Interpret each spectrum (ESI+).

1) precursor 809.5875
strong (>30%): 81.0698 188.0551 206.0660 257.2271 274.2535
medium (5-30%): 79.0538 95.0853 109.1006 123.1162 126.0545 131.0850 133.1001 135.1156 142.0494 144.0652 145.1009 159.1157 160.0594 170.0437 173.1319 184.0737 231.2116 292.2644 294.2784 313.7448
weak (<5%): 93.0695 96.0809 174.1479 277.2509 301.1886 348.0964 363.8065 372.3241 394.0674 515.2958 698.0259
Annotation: Low-mass fragments fit 173.1319 C13H17+, 145.1009 C11H13+, 144.0652 C6H10NO3+, 142.0494 C6H8NO3+, 131.0850 C10H11+, 126.0545 C6H8NO2+, 123.1162 C9H15+, 109.1006 C8H13+, 95.0853 C7H11+, 81.0698 C6H9+, 79.0538 C6H7+. No confident formula. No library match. Observed at 19.7 min.

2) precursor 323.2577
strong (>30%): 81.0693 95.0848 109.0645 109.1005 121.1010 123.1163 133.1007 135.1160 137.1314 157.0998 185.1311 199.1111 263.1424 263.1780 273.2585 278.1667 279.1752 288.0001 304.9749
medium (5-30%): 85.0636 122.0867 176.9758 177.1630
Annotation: Ion formula C20H35O3+; adduct and structure open. Observed at 19.8 min.

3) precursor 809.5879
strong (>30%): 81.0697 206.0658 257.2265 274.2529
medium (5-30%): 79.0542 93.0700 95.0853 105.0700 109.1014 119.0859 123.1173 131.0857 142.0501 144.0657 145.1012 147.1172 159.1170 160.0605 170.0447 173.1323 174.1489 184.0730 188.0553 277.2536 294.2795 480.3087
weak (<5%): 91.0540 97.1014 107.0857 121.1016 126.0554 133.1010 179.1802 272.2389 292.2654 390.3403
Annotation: Low-mass fragments fit 174.1489 C9H20NO2+, 173.1323 C13H17+, 170.0447 C7H8NO4+, 160.0605 C6H10NO4+, 159.1170 C12H15+, 147.1172 C11H15+, 145.1012 C11H13+, 144.0657 C6H10NO3+, 142.0501 C6H8NO3+, 131.0857 C10H11+, 119.0859 C9H11+, 109.1014 C8H13+, 105.0700 C8H9+, 95.0853 C7H11+, 93.0700 C7H9+, 81.0697 C6H9+, 79.0542 C6H7+. No confident formula. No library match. Observed at 19.8 min.

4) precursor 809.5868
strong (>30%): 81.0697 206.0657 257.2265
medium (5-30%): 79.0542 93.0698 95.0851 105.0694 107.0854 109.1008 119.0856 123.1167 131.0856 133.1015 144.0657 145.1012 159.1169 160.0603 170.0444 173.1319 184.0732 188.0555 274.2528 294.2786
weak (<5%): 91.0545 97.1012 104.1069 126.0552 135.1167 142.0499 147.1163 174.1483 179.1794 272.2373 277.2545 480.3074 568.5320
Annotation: Low-mass fragments fit 173.1319 C13H17+, 160.0603 C6H10NO4+, 159.1169 C12H15+, 145.1012 C11H13+, 144.0657 C6H10NO3+, 133.1015 C10H13+, 131.0856 C10H11+, 123.1167 C9H15+, 119.0856 C9H11+, 109.1008 C8H13+, 107.0854 C8H11+, 105.0694 C8H9+, 95.0851 C7H11+, 93.0698 C7H9+, 81.0697 C6H9+, 79.0542 C6H7+. No confident formula. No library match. Observed at 19.9 min.

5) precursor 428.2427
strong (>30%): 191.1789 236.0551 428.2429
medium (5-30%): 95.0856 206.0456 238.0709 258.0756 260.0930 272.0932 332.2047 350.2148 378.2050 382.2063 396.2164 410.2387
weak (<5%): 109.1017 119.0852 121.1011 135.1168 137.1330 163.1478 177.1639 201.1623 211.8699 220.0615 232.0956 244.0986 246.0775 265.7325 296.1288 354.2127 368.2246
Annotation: Likely formula C25H33NO5 ([M+H]+, ion C25H34NO5+). Observed at 19.9 min.
Peak formulas, by exact mass: m/z 95.0856 C7H11+ | m/z 109.1017 C8H13+ | m/z 119.0852 C9H11+ | m/z 121.1011 C9H13+ | m/z 135.1168 C10H15+ | m/z 137.1330 C10H17+ | m/z 163.1478 C12H19+ | m/z 177.1639 C13H21+ | m/z 191.1789 C14H23+ | m/z 206.0456 C10H8NO4+ | m/z 236.0551 C11H10NO5+ | m/z 238.0709 C11H12NO5+ | m/z 258.0756 C14H12NO4+ | m/z 296.1288 C18H18NO3+ | m/z 378.2050 C24H28NO3+ (CH6O2 lost) | m/z 396.2164 C24H30NO4+ (CH4O lost) | m/z 428.2429 C25H34NO5+ precursor

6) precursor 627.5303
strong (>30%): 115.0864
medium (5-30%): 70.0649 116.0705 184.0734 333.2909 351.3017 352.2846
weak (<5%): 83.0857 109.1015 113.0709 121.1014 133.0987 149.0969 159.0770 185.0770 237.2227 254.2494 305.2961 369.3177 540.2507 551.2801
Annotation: Likely formula C36H70N2O6 ([M+H]+, ion C36H71N2O6+). Likely class: Carboxylic acids and derivatives. Observed at 20.0 min.
Peak formulas, by exact mass: m/z 70.0649 C4H8N+ | m/z 115.0864 C5H11N2O+ | m/z 116.0705 C5H10NO2+ | m/z 159.0770 C6H11N2O3+ | m/z 184.0734 C9H12O4+• | m/z 333.2909 C21H37N2O+ | m/z 352.2846 C21H38NO3+

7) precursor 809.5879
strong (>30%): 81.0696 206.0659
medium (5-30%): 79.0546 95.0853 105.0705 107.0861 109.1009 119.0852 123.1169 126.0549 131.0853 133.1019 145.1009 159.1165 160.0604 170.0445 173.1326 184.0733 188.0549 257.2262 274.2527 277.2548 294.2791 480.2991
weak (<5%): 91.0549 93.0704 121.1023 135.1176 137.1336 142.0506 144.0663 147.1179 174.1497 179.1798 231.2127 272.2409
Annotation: Low-mass fragments fit 173.1326 C13H17+, 170.0445 C7H8NO4+, 160.0604 C6H10NO4+, 159.1165 C12H15+, 145.1009 C11H13+, 131.0853 C10H11+, 126.0549 C6H8NO2+, 123.1169 C9H15+, 119.0852 C9H11+, 109.1009 C8H13+, 95.0853 C7H11+, 81.0696 C6H9+, 79.0546 C6H7+. No confident formula. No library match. Observed at 20.0 min.

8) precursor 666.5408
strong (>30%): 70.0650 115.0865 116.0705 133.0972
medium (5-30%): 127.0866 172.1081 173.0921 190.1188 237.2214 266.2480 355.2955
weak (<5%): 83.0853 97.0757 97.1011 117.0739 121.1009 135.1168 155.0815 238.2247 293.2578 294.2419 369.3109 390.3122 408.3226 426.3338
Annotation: Ion formula probably C38H72N3O6+. Observed at 20.1 min.
Peak formulas, by exact mass: m/z 70.0650 C4H8N+ | m/z 115.0865 C5H11N2O+ | m/z 116.0705 C5H10NO2+ | m/z 127.0866 C6H11N2O+ | m/z 133.0972 C5H13N2O2+ | m/z 172.1081 C7H14N3O2+ | m/z 173.0921 C7H13N2O3+ | m/z 190.1188 C7H16N3O3+ | m/z 237.2214 C16H29O+ | m/z 266.2480 C17H32NO+ | m/z 294.2419 C18H32NO2+ | m/z 355.2955 C20H39N2O3+

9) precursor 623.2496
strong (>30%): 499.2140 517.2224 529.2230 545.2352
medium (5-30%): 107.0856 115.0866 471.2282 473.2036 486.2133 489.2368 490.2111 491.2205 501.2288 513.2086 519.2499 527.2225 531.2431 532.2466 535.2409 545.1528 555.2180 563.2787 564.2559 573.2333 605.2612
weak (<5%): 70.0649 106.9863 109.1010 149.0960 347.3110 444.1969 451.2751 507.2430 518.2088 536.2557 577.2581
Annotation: Ion formula probably C35H35N4O7+. Observed at 20.1 min.
Peak formulas, by exact mass: m/z 70.0649 C4H8N+ | m/z 107.0856 C8H11+ | m/z 115.0866 C5H11N2O+ | m/z 471.2282 C29H31N2O4+ | m/z 473.2036 C23H29N4O7+ | m/z 490.2111 C31H28N3O3+ | m/z 491.2205 C33H31O4+ | m/z 501.2288 C32H29N4O2+ | m/z 532.2466 C33H32N4O3+• | m/z 536.2557 C33H34N3O4+ (C2HNO3 lost) | m/z 573.2333 C31H33N4O7+ (C4H2 lost)

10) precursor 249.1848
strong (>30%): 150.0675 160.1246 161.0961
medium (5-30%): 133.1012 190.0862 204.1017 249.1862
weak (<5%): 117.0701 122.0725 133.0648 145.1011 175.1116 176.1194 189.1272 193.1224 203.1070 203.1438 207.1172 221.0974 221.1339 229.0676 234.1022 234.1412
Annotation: Likely formula C16H24O2 ([M+H]+, ion C16H25O2+). Observed at 20.1 min.
Peak formulas, by exact mass: m/z 133.1012 C10H13+ | m/z 150.0675 C9H10O2+• | m/z 160.1246 C12H16+• | m/z 161.0961 C11H13O+ (C5H12O lost) | m/z 249.1862 C16H25O2+ precursor

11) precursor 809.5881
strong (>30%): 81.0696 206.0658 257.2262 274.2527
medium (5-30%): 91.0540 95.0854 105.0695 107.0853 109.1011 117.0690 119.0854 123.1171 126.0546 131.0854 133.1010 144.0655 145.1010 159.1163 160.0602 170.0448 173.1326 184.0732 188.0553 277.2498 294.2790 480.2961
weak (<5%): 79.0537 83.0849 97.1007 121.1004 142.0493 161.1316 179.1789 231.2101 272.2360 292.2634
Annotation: Low-mass fragments fit 173.1326 C13H17+, 170.0448 C7H8NO4+, 160.0602 C6H10NO4+, 159.1163 C12H15+, 145.1010 C11H13+, 144.0655 C6H10NO3+, 133.1010 C10H13+, 131.0854 C10H11+, 126.0546 C6H8NO2+, 123.1171 C9H15+, 119.0854 C9H11+, 109.1011 C8H13+, 107.0853 C8H11+, 105.0695 C8H9+, 95.0854 C7H11+, 91.0540 C7H7+, 81.0696 C6H9+. No confident formula. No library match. Observed at 20.1 min.

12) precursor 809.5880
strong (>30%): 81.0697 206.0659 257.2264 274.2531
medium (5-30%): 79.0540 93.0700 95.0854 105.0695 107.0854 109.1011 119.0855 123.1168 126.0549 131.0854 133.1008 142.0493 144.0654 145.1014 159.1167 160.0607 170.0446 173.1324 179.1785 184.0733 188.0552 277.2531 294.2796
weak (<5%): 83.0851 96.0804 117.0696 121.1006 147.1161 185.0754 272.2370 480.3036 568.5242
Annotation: Low-mass fragments fit 173.1324 C13H17+, 170.0446 C7H8NO4+, 160.0607 C6H10NO4+, 159.1167 C12H15+, 145.1014 C11H13+, 144.0654 C6H10NO3+, 142.0493 C6H8NO3+, 133.1008 C10H13+, 131.0854 C10H11+, 126.0549 C6H8NO2+, 123.1168 C9H15+, 119.0855 C9H11+, 109.1011 C8H13+, 107.0854 C8H11+, 105.0695 C8H9+, 95.0854 C7H11+, 93.0700 C7H9+, 81.0697 C6H9+, 79.0540 C6H7+. No confident formula. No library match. Observed at 20.2 min.

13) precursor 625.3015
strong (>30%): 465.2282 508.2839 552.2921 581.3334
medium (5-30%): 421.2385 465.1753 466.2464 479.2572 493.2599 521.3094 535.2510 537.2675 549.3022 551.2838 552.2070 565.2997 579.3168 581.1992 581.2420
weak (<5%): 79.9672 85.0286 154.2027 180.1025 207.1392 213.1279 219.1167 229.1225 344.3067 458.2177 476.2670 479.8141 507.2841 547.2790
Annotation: Ion formula probably C36H41N4O6+. This scan alone may not settle the call. Observed at 20.2 min.

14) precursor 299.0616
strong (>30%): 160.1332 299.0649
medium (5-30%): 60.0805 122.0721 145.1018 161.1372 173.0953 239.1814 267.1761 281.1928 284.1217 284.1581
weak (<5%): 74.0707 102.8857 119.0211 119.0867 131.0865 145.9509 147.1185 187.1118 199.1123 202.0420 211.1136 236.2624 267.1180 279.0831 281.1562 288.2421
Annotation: Low-mass fragments fit 60.0805 C3H10N+. No confident formula. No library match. Observed at 20.3 min.

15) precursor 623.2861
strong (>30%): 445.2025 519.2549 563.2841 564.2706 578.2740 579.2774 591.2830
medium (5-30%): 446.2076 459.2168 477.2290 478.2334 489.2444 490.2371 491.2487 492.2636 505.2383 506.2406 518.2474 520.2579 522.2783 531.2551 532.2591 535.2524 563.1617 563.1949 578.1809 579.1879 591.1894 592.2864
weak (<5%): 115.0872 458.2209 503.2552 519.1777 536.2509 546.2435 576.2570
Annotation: Ion formula probably C36H39N4O6+. This scan alone may not settle the call. Observed at 20.5 min.

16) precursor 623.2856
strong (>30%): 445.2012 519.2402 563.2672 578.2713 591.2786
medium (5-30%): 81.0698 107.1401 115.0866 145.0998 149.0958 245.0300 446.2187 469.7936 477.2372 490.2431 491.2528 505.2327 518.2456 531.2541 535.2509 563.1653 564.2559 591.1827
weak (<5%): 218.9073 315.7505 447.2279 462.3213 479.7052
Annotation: Ion formula probably C36H39N4O6+. Observed at 20.5 min.

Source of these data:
Source given for the study: environmental samples
MS platform: Q Exactive
Study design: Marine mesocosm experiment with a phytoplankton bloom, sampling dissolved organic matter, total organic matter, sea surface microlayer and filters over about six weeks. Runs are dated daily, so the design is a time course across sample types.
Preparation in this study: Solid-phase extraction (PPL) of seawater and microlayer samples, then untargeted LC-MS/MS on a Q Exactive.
Material: total organic matter
Setting: seaspray mesocosm
Extract: solid-phase extraction (PPL)
Project: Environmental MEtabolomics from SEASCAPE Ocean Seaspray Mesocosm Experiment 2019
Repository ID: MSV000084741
